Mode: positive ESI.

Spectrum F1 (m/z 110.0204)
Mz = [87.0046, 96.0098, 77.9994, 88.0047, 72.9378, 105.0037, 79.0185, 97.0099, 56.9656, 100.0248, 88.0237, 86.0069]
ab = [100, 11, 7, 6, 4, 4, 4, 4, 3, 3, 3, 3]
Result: Likely magnesium adduct ion: MgC2H4N3O+. This scan alone may not settle the call. Confidence 0.89. Observed at 48 s.

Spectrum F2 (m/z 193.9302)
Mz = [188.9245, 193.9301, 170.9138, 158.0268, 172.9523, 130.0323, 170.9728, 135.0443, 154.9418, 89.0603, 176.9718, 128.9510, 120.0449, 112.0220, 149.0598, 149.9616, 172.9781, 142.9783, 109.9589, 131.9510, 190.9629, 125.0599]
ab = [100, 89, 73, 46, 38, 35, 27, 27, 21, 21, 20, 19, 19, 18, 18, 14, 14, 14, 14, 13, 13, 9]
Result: Likely inorganic or metal-containing ion. Confidence 0.80. Observed at 47 s.

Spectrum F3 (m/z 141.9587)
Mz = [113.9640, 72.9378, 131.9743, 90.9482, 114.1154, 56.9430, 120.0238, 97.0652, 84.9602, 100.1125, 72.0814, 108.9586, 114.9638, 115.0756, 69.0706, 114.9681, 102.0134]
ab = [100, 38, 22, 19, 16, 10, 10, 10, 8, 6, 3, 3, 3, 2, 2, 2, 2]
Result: Likely inorganic or metal-containing ion. Confidence 0.80. Observed at 45 s.

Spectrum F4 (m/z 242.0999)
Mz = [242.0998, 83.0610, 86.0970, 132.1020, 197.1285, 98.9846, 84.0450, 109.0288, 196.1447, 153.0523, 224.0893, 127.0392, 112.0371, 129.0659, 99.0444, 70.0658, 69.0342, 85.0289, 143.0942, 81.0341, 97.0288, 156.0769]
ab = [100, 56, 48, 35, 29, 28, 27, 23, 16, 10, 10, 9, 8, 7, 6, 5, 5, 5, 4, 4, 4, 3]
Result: Composition C9H17NNaO5+; not identified further. Confidence 0.99. Observed at 37 s.
Annotated peaks: 242.0998 = C9H17NNaO5+ precursor; 224.0893 = C9H15NNaO4+ (H2O lost); 153.0523 = C6H10NaO3+ (C3H7NO2 lost); 132.1020 = C6H14NO2+; 127.0392 = C6H7O3+; 112.0371 = C3H7NNaO2+; 109.0288 = C6H5O2+; 99.0444 = C5H7O2+; 97.0288 = C5H5O2+; 86.0970 = C5H12N+; 85.0289 = C4H5O2+; 84.0450 = C4H6NO+; 81.0341 = C5H5O+; 70.0658 = C4H8N+; 69.0342 = C4H5O+

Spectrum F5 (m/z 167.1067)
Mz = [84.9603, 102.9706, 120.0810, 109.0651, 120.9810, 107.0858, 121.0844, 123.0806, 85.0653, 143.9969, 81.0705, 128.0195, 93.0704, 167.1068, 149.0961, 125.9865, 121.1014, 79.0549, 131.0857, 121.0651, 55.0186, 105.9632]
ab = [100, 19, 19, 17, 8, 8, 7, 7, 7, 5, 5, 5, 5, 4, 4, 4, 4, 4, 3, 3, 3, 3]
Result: Small ions: 123.0806 C8H11O+, 120.0810 C8H10N+, 109.0651 C7H9O+, 107.0858 C8H11+, 85.0653 C5H9O+. Commonly read as 120.0810 (phenylalanine immonium), though other structures fit. No formula scored well. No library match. Observed at 46 s.

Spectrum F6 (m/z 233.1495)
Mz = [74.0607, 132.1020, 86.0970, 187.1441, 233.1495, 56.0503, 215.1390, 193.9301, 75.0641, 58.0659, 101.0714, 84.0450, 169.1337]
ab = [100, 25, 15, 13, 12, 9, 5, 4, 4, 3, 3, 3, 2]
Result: Likely formula C10H20N2O4 ([M+H]+, ion C10H21N2O4+). Likely class: Carboxylic acids and derivatives. Confidence 0.99. Observed at 39 s.
Annotated peaks: 233.1495 = C10H21N2O4+ precursor; 215.1390 = C10H19N2O3+ (H2O lost); 187.1441 = C9H19N2O2+ (CH2O2 lost); 132.1020 = C6H14NO2+; 86.0970 = C5H12N+; 74.0607 = C3H8NO+; 56.0503 = C3H6N+
Chance of each structure for C10H20N2O4 [M+H]+: Threonylleucine, CC(C)CC(NC(=O)C(N)C(C)O)C(=O)O, p=30%; Thr-Ile, CCC(C)C(NC(=O)C(N)C(C)O)C(=O)O, p=10%; not listed, p=60%

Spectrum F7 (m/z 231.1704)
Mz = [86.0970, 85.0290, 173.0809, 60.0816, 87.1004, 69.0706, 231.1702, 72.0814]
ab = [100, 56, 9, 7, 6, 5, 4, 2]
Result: Likely formula C11H22N2O3 ([M+H]+, ion C11H23N2O3+). Confidence 0.95. Observed at 43 s.
Annotated peaks: 231.1702 = C11H23N2O3+ precursor; 86.0970 = C5H12N+; 85.0290 = C4H5O2+; 69.0706 = C5H9+; 60.0816 = C3H10N+
Chance of each structure for C11H22N2O3 [M+H]+: H-Ile-Val-OH, CCC(C)C(N)C(=O)NC(C(=O)O)C(C)C, p=11%; Leucylvaline, CC(C)CC(N)C(=O)NC(C(=O)O)C(C)C, p=5%; not listed, p=84%

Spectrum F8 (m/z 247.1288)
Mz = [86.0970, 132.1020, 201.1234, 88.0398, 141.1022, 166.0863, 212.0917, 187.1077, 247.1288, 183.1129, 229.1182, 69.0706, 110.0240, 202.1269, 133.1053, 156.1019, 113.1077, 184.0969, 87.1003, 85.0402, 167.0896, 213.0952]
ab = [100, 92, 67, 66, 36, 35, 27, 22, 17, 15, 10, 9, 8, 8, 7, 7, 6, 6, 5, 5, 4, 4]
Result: Likely formula C10H18N2O5 ([M+H]+, ion C10H19N2O5+). Likely class: Carboxylic acids and derivatives. Confidence 0.97. Observed at 42 s.
Annotated peaks: 247.1288 = C10H19N2O5+ precursor; 229.1182 = C10H17N2O4+ (H2O lost); 212.0917 = C10H14NO4+ (H2O + NH3 lost); 201.1234 = C9H17N2O3+ (CH2O2 lost); 187.1077 = C8H15N2O3+ (C2H4O2 lost); 184.0969 = C9H14NO3+ (CH5NO2 lost); 183.1129 = C9H15N2O2+ (CH2O2 + H2O lost); 166.0863 = C9H12NO2+ (CH7NO3 lost); 156.1019 = C8H14NO2+ (C2H5NO3 lost); 141.1022 = C7H13N2O+; 132.1020 = C6H14NO2+; 113.1077 = C6H13N2+; 110.0240 = C5H4NO2+; 88.0398 = C3H6NO2+; 86.0970 = C5H12N+; 85.0402 = C3H5N2O+; 69.0706 = C5H9+
Chance of each structure for C10H18N2O5 [M+H]+: aspartylleucine, CC(C)CC(NC(=O)C(N)CC(=O)O)C(=O)O, p=30%; Asp-Ile, CCC(C)C(NC(=O)C(N)CC(=O)O)C(=O)O, p=23%; not listed, p=47%

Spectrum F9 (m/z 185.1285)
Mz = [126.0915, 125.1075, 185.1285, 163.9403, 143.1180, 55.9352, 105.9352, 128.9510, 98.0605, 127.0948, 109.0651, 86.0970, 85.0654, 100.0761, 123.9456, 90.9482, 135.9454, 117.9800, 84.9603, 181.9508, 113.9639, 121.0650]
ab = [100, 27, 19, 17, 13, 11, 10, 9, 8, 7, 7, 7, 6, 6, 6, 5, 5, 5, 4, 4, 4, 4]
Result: Likely formula C9H16N2O2 ([M+H]+, ion C9H17N2O2+). Confidence 0.85. Observed at 44 s.
Annotated peaks: 185.1285 = C9H17N2O2+ precursor; 143.1180 = C7H15N2O+ (C2H2O lost); 126.0915 = C7H12NO+ (C2H5NO lost); 125.1075 = C7H13N2+ (C2H4O2 lost); 121.0650 = C8H9O+ (CH8N2O lost); 109.0651 = C7H9O+ (C2H8N2O lost); 100.0761 = C5H10NO+ (C4H7NO lost); 98.0605 = C5H8NO+ (C4H9NO lost); 86.0970 = C5H12N+ (C4H5NO2 lost); 85.0654 = C5H9O+
Chance of each structure for C9H16N2O2 [M+H]+: N-[3-(2-oxopyrrolidin-1-yl)propyl]acetamide, CC(=O)NCCCN1CCCC1=O, p=51%; not listed, p=49%

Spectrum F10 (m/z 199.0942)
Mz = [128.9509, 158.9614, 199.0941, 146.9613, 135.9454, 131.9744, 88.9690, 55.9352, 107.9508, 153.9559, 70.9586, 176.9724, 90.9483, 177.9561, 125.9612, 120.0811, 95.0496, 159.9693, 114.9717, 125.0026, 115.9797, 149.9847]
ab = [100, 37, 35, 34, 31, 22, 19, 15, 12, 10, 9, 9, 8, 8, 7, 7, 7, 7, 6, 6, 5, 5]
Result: Composition C8H16NaO4+; not identified further. Another ion of the same compound would help confirm this. Some main peaks are unassigned, so the spectrum may be mixed. Observed at 43 s.

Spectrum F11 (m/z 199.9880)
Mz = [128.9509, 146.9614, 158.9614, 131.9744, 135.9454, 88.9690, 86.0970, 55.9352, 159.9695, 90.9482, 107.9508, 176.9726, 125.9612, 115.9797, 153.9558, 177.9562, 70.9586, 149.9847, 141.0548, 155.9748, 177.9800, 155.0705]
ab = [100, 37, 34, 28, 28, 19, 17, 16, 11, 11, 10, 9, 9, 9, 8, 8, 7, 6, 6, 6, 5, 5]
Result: Likely inorganic or metal-containing ion. Confidence 0.80. Observed at 40 s.

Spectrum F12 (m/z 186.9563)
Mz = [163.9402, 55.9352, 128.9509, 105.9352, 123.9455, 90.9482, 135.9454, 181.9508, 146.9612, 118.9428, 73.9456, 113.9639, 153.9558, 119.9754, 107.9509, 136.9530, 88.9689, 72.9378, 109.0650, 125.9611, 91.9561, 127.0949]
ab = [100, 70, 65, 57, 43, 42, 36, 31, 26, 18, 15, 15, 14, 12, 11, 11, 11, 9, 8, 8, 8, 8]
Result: Likely inorganic or metal-containing ion. Confidence 0.80. Observed at 45 s.

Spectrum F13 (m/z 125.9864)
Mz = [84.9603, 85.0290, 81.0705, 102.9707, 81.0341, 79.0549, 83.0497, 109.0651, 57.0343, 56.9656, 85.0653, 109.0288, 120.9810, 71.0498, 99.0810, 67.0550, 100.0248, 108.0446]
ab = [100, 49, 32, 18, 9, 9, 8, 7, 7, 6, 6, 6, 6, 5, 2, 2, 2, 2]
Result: No formula scored well. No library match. Observed at 38 s.

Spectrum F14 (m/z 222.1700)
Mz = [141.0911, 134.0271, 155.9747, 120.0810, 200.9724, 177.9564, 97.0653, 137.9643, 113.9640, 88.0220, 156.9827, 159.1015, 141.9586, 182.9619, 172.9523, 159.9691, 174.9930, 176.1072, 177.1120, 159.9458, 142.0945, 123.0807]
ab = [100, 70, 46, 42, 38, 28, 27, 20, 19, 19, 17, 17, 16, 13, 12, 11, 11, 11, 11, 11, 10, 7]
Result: Composition C10H24NO4+; not identified further. Some main peaks are unassigned, so the spectrum may be mixed. Observed at 44 s.

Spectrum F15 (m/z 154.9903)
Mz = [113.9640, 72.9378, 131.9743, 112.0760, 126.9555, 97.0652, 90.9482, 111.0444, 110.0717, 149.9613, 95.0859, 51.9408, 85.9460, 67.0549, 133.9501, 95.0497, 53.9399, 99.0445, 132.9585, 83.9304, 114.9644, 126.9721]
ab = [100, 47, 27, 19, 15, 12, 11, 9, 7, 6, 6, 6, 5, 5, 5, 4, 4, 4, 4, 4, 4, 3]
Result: Likely inorganic or metal-containing ion. Confidence 0.80. Observed at 48 s.

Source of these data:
Organism: Homo sapiens
Acquired on: Q Exactive
Study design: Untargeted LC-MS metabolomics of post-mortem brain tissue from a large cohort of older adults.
Run details: material: brain tissue
Dataset: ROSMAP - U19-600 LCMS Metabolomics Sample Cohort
